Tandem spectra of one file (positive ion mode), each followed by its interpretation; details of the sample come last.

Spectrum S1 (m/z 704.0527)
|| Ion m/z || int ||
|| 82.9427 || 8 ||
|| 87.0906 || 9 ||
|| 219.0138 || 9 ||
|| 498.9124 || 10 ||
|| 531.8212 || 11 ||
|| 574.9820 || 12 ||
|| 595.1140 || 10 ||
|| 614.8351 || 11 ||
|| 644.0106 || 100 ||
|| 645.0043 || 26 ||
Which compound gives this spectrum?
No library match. No formula scored well. By mass alone: 87.0906 C4H11N2+. Retention time: 1.6 min.

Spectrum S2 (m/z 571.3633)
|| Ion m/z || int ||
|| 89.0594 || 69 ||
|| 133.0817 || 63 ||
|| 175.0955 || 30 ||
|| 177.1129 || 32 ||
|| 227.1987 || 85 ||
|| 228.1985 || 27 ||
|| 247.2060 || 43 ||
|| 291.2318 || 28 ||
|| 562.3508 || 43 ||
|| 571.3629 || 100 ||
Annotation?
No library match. No formula scored well. By mass alone: 89.0594 C4H9O2+. Possible markers: 89.0594 (polyethylene glycol unit). Retention time: 6.3 min.

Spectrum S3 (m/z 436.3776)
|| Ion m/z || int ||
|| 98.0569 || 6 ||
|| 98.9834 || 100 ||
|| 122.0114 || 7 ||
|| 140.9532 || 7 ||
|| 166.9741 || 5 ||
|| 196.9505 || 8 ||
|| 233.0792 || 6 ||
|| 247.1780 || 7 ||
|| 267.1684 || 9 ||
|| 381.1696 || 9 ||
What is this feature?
Composition C27H50NO3+; not identified further. A better scan would help confirm this. Much of the strong signal is not assigned to this ion. Retention time: 7.9 min.

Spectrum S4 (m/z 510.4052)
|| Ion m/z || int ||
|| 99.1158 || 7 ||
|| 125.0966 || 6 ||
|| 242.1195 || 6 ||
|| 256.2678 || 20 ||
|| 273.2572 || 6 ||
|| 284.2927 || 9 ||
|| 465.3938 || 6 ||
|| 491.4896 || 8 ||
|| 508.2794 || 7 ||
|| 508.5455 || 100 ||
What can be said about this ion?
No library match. No formula scored well. By mass alone: 125.0966 C8H13O+, 99.1158 C7H15+. Retention time: 8.8 min.

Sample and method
Sample origin: Homo sapiens
Acquired on: maXis impact HD
This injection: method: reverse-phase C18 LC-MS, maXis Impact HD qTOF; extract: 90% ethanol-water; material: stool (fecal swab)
Data set: American Gut Phase 1 - Metabolomics
